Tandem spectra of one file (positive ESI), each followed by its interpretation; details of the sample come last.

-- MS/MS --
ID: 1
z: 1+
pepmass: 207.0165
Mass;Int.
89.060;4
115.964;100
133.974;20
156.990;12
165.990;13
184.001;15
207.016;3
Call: Reads as inorganic or metal-containing ion. Elutes at 23.2 min.

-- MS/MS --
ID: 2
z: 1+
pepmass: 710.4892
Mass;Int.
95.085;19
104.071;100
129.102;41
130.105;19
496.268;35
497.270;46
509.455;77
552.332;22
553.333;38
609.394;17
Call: Low-mass fragments fit 129.102 C6H13N2O+, 104.071 C4H10NO2+, 95.085 C7H11+. Elutes at 23.4 min.

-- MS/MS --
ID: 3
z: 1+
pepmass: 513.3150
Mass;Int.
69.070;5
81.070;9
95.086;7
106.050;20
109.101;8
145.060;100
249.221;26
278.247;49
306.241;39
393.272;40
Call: C26H45N2O8+; most likely C26H44N2O8 as [M+H]+. No structure assigned. Elutes at 23.2 min.
Peaks: 69.070 = C5H9+ | 81.070 = C6H9+ | 95.086 = C7H11+ | 106.050 = C3H8NO3+ | 109.101 = C8H13+ | 145.060 = C5H9N2O3+ | 249.221 = C17H29O+ | 278.247 = C18H32NO+

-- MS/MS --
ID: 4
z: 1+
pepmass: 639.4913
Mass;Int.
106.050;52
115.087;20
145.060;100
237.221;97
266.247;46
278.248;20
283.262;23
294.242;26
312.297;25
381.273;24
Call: C36H67N2O7+; most likely C36H66N2O7 as [M+H]+. No structure assigned. Class: Carboxylic acids and derivatives. Elutes at 23.3 min.
Peaks: 106.050 = C3H8NO3+ | 115.087 = C5H11N2O+ | 145.060 = C5H9N2O3+ | 237.221 = C16H29O+ | 266.247 = C17H32NO+ | 278.248 = C18H32NO+ | 283.262 = C18H35O2+ | 294.242 = C18H32NO2+ | 381.273 = C21H37N2O4+
Structure candidates for C36H66N2O7 [M+H]+, most likely first: CC(C)CCCCCCCC=CCCC(=O)OC(CCCCCCCCCCC(C)C)CC(=O)NCC(=O)NC(CO)C(=O)O 30% | CCCCCC=CCCCCCCCC(=O)OC(CCCCCCCC)CCCCCCC(=O)NCC(=O)NC(CO)C(=O)O 11% | none of these 59%

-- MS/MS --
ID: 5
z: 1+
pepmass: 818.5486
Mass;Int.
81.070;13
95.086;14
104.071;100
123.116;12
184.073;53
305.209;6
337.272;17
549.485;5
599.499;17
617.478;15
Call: Low-mass fragments fit 123.116 C9H15+, 104.071 C4H10NO2+, 95.086 C7H11+, 81.070 C6H9+. Elutes at 23.2 min.

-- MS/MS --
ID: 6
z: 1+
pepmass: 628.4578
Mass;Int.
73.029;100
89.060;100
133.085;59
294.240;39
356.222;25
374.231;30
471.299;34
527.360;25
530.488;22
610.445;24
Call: Tentative composition C33H67NNaO6S+. This ion alone may not settle the call. Elutes at 23.2 min.
Peaks: 73.029 = C3H5O2+ | 294.240 = C16H33NNaO2+ | 356.222 = C17H35NNaO3S+ | 530.488 = C33H65NNaO2+ | 610.445 = C33H65NNaO5S+

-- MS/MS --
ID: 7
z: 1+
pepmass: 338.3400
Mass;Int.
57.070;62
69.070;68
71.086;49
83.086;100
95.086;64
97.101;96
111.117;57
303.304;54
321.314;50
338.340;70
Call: C22H44NO+; most likely C22H43NO as [M+H]+. No structure assigned. Class: Fatty Acyls. Elutes at 23.1 min.
Peaks: 57.070 = C4H9+ | 69.070 = C5H9+ | 71.086 = C5H11+ | 83.086 = C6H11+ | 95.086 = C7H11+ | 97.101 = C7H13+ | 111.117 = C8H15+ | 303.304 = C22H39+ | 321.314 = C22H41O+ | 338.340 = C22H44NO+ precursor

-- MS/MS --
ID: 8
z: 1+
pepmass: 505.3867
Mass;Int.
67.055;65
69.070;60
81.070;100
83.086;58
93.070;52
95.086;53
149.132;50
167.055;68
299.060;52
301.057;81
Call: Tentative composition C31H53O5+. Elutes at 23.3 min.
Peaks: 67.055 = C5H7+ | 69.070 = C5H9+ | 81.070 = C6H9+ | 83.086 = C6H11+ | 93.070 = C7H9+ | 95.086 = C7H11+ | 149.132 = C11H17+

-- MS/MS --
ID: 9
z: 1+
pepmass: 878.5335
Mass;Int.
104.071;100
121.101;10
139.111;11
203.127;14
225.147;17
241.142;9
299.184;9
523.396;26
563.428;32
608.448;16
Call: Low-mass fragments fit 139.111 C9H15O+, 121.101 C9H13+, 104.071 C4H10NO2+. Elutes at 23.3 min.

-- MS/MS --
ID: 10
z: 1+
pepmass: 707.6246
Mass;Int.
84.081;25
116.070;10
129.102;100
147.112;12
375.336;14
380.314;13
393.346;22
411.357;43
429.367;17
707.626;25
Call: Tentative composition C43H83N2O5+. Elutes at 23.3 min.
Peaks: 84.081 = C5H10N+ | 116.070 = C5H10NO2+ | 129.102 = C6H13N2O+ | 147.112 = C6H15N2O2+ | 375.336 = C24H43N2O+ | 393.346 = C24H45N2O2+ | 411.357 = C24H47N2O3+ | 429.367 = C24H49N2O4+ | 707.626 = C43H83N2O5+ precursor

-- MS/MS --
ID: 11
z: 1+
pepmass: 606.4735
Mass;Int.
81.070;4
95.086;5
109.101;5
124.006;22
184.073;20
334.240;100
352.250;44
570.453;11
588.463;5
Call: C33H68NO6S+; most likely C33H67NO6S as [M+H]+. No structure assigned. Class: Fatty Acyls. Elutes at 23.4 min.
Peaks: 81.070 = C6H9+ | 95.086 = C7H11+ | 109.101 = C8H13+ | 124.006 = C2H6NO3S+ | 184.073 = C9H12O4+• | 334.240 = C17H36NO3S+ | 352.250 = C17H38NO4S+ | 570.453 = C33H64NO4S+ | 588.463 = C33H66NO5S+
Structure candidates for C33H67NO6S [M+H]+, most likely first: CC(C)CCCCCCCCCCCC(O)C(=O)NC(CS(=O)(=O)O)C(O)CCCCCCCCCCCC(C)C (in silico) 7% | CCCCCCCCCCCCCCC(O)C(=O)NC(CS(=O)(=O)O)C(O)CCCCCCCCCCCCCC 4% | none of these 89%

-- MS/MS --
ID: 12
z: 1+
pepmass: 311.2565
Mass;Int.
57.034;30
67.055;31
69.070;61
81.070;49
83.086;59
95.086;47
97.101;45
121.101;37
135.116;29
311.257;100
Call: Tentatively the lipid MG 16:1 (C19H36O4, [M+H-H2O]+). Elutes at 23.3 min.
Peaks: 57.034 = C3H5O+ | 67.055 = C5H7+ | 69.070 = C5H9+ | 81.070 = C6H9+ | 83.086 = C6H11+ | 95.086 = C7H11+ | 97.101 = C7H13+ | 121.101 = C9H13+ | 135.116 = C10H15+ | 311.257 = C19H35O3+ precursor

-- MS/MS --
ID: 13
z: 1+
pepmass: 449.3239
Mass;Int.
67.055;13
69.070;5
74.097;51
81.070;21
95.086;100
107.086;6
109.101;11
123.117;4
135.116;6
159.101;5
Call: Tentative composition C27H45O5+. Elutes at 23.2 min.
Peaks: 67.055 = C5H7+ | 69.070 = C5H9+ | 81.070 = C6H9+ | 95.086 = C7H11+ | 107.086 = C8H11+ | 109.101 = C8H13+ | 123.117 = C9H15+ | 135.116 = C10H15+ | 159.101 = C8H15O3+

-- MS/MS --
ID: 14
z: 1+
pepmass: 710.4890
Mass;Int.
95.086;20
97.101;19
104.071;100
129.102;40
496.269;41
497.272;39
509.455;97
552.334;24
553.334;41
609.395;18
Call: Low-mass fragments fit 129.102 C6H13N2O+, 104.071 C4H10NO2+, 97.101 C7H13+, 95.086 C7H11+. Elutes at 23.2 min.

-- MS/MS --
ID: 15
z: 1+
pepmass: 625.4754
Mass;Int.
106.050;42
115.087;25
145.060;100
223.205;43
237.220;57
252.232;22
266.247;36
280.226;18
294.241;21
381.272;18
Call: C35H65N2O7+; most likely C35H64N2O7 as [M+H]+. No structure assigned. Class: Carboxylic acids and derivatives. Elutes at 23.1 min.
Peaks: 106.050 = C3H8NO3+ | 115.087 = C5H11N2O+ | 145.060 = C5H9N2O3+ | 223.205 = C15H27O+ | 237.220 = C16H29O+ | 252.232 = C16H30NO+ | 266.247 = C17H32NO+ | 280.226 = C17H30NO2+
Structure candidates for C35H64N2O7 [M+H]+, most likely first: CC(C)CCCCCCCC=CCCC(=O)OC(CCCCCCCCCC(C)C)CC(=O)NCC(=O)NC(CO)C(=O)O (in silico) 6% | CCCCCC=CCCCCCCCC(=O)OC(CCCCCCC)CCCCCCC(=O)NCC(=O)NC(CO)C(=O)O 5% | none of these 89%

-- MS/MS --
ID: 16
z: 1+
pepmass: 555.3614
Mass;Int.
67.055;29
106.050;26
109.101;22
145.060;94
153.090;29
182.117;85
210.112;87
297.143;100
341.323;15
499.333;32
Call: C29H51N2O8+; most likely C29H50N2O8 as [M+H]+. No structure assigned. Elutes at 23.1 min.
Peaks: 67.055 = C5H7+ | 106.050 = C3H8NO3+ | 109.101 = C8H13+ | 145.060 = C5H9N2O3+ | 153.090 = C9H13O2+ | 182.117 = C10H16NO2+ | 210.112 = C11H16NO3+ | 297.143 = C14H21N2O5+

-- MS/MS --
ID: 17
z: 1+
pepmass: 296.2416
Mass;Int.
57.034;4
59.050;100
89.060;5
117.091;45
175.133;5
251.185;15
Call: C14H34NO5+; most likely C14H30O5 as [M+NH4]+. No structure assigned. Elutes at 23.1 min.
Peaks: 59.050 = C3H7O+ | 89.060 = C4H9O2+ | 117.091 = C6H13O2+ | 251.185 = C12H27O5+
Structure candidates for C14H30O5 [M+NH4]+, most likely first: CCOCC(C)OCC(C)OCC(C)OCC(C)O 27% | 2-[2-[2-(2-ethoxypropoxy)propoxy]propoxy]propan-1-ol, CCOC(C)COC(C)COC(C)COC(C)CO 8% | CCOCCCOCCCOCCCOCCCO (in silico) 3% | none of these 62%

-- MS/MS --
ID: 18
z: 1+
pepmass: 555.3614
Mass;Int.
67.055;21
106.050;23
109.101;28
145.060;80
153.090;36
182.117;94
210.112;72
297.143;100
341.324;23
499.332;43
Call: C29H51N2O8+; most likely C29H50N2O8 as [M+H]+. No structure assigned. Elutes at 23.3 min.
Peaks: 67.055 = C5H7+ | 106.050 = C3H8NO3+ | 109.101 = C8H13+ | 145.060 = C5H9N2O3+ | 153.090 = C9H13O2+ | 182.117 = C10H16NO2+ | 210.112 = C11H16NO3+ | 297.143 = C14H21N2O5+

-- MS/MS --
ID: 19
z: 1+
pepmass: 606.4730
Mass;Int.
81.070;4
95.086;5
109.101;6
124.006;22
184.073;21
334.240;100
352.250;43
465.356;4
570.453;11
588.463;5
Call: C33H68NO6S+; most likely C33H67NO6S as [M+H]+. No structure assigned. Class: Fatty Acyls. Elutes at 23.2 min.
Peaks: 81.070 = C6H9+ | 95.086 = C7H11+ | 109.101 = C8H13+ | 124.006 = C2H6NO3S+ | 184.073 = C9H12O4+• | 334.240 = C17H36NO3S+ | 352.250 = C17H38NO4S+ | 570.453 = C33H64NO4S+ | 588.463 = C33H66NO5S+
Structure candidates for C33H67NO6S [M+H]+, most likely first: CC(C)CCCCCCCCCCCC(O)C(=O)NC(CS(=O)(=O)O)C(O)CCCCCCCCCCCC(C)C (in silico) 7% | CCCCCCCCCCCCCCC(O)C(=O)NC(CS(=O)(=O)O)C(O)CCCCCCCCCCCCCC 4% | none of these 89%

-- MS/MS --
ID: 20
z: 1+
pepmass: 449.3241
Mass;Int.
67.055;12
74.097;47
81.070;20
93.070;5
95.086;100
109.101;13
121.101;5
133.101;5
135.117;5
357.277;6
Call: Tentative composition C27H45O5+. Elutes at 23.0 min.
Peaks: 67.055 = C5H7+ | 81.070 = C6H9+ | 93.070 = C7H9+ | 95.086 = C7H11+ | 109.101 = C8H13+ | 121.101 = C9H13+ | 133.101 = C10H13+ | 135.117 = C10H15+

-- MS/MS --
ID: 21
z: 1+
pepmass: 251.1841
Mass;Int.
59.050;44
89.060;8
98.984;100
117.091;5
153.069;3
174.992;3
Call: Ion formula C12H27O5+; adduct and structure open. Some main peaks are unassigned, so the spectrum may be mixed. Elutes at 23.3 min.

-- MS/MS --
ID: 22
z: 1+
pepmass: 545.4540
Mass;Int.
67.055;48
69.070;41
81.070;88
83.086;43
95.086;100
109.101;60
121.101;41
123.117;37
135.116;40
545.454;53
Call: Tentative composition C35H61O4+. Elutes at 23.2 min.
Peaks: 67.055 = C5H7+ | 69.070 = C5H9+ | 81.070 = C6H9+ | 83.086 = C6H11+ | 95.086 = C7H11+ | 109.101 = C8H13+ | 121.101 = C9H13+ | 123.117 = C9H15+ | 135.116 = C10H15+ | 545.454 = C35H61O4+ precursor

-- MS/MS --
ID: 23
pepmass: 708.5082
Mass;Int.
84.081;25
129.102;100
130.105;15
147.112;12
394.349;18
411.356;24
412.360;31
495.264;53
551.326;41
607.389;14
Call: Low-mass fragments fit 147.112 C6H15N2O2+, 129.102 C6H13N2O+, 84.081 C5H10N+. Possible markers: 84.081 (lysine or pipecolate immonium). Elutes at 23.3 min.

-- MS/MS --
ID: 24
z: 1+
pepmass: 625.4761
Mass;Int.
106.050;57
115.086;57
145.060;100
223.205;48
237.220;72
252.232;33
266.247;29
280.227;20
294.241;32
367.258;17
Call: C35H65N2O7+; most likely C35H64N2O7 as [M+H]+. No structure assigned. Class: Carboxylic acids and derivatives. Elutes at 23.3 min.
Peaks: 106.050 = C3H8NO3+ | 115.086 = C5H11N2O+ | 145.060 = C5H9N2O3+ | 223.205 = C15H27O+ | 237.220 = C16H29O+ | 252.232 = C16H30NO+ | 266.247 = C17H32NO+ | 280.227 = C17H30NO2+ | 367.258 = C20H35N2O4+
Structure candidates for C35H64N2O7 [M+H]+, most likely first: CC(C)CCCCCCCC=CCCC(=O)OC(CCCCCCCCCC(C)C)CC(=O)NCC(=O)NC(CO)C(=O)O (in silico) 6% | CCCCCC=CCCCCCCCC(=O)OC(CCCCCCC)CCCCCCC(=O)NCC(=O)NC(CO)C(=O)O 5% | none of these 89%

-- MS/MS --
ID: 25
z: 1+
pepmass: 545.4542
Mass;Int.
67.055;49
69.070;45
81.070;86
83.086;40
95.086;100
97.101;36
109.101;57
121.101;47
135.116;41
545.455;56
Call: Tentative composition C35H61O4+. Elutes at 23.0 min.
Peaks: 67.055 = C5H7+ | 69.070 = C5H9+ | 81.070 = C6H9+ | 83.086 = C6H11+ | 95.086 = C7H11+ | 97.101 = C7H13+ | 109.101 = C8H13+ | 121.101 = C9H13+ | 135.116 = C10H15+ | 545.455 = C35H61O4+ precursor

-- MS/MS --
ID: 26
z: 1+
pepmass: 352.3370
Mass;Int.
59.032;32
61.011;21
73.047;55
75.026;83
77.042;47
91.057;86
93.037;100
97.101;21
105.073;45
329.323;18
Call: Low-mass fragments fit 97.101 C7H13+. Elutes at 23.1 min.

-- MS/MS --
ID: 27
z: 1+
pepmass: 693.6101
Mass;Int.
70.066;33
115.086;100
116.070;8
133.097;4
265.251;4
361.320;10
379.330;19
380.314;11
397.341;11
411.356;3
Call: C42H81N2O5+; most likely C42H80N2O5 as [M+H]+. No structure assigned. Class: Carboxylic acids and derivatives. Elutes at 23.1 min.
Peaks: 70.066 = C4H8N+ | 115.086 = C5H11N2O+ | 116.070 = C5H10NO2+ | 133.097 = C5H13N2O2+ | 361.320 = C23H41N2O+ | 379.330 = C23H43N2O2+ | 380.314 = C23H42NO3+ | 397.341 = C23H45N2O3+
Structure candidates for C42H80N2O5 [M+H]+, most likely first: CCCCCCCCCCCCCCCC(CC(=O)NC(CCCN)C(=O)O)OC(=O)CCCCCCCCCC1CC1CCCCCC 24% | CCCCCCCCCC=CCCCCCCCC(=O)OC(CCCCCCCCC)CCCCCCCC(=O)NC(CCCN)C(=O)O 3% | CCCCCCCCC=CCCCCCCCCC(=O)OC(CCCCCCCCCCCCCCC)CC(=O)NC(CCCN)C(=O)O (in silico) 3% | none of these 70%

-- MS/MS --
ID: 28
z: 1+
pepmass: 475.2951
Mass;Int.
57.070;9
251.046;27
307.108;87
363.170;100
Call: Tentatively bis(2,4-ditert-butylphenyl) hydrogen phosphate, CC(C)(C)c1ccc(OP(=O)(O)Oc2ccc(C(C)(C)C)cc2C(C)(C)C)c(C(C)(C)C)c1 (C28H43O4P, [M+H]+). Class: Organic phosphoric acids and derivatives. Elutes at 23.1 min.
Peaks: 57.070 = C4H9+ | 251.046 = C12H12O4P+ | 363.170 = C20H28O4P+
Structure candidates for C28H43O4P [M+H]+, most likely first: bis(2,4-ditert-butylphenyl) hydrogen phosphate, CC(C)(C)c1ccc(OP(=O)(O)Oc2ccc(C(C)(C)C)cc2C(C)(C)C)c(C(C)(C)C)c1 58% | none of these 42%

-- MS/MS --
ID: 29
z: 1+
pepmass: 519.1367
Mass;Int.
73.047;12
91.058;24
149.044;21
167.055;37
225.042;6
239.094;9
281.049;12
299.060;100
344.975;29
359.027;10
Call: Low-mass fragments fit 149.044 C5H9O5+. Elutes at 23.2 min.

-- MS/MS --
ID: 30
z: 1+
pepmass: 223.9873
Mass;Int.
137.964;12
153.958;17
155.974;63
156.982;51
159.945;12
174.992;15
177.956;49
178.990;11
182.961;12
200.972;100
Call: Reads as inorganic or metal-containing ion. Elutes at 23.3 min.

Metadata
Sample origin: Cellulophaga lytica
MS platform: Q Exactive Plus
Preparation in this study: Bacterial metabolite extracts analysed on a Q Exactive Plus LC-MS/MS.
Material: bacterial metabolite extract
Setting: Wadden Sea isolate
Title: microbeMASST submission MPI Bremen
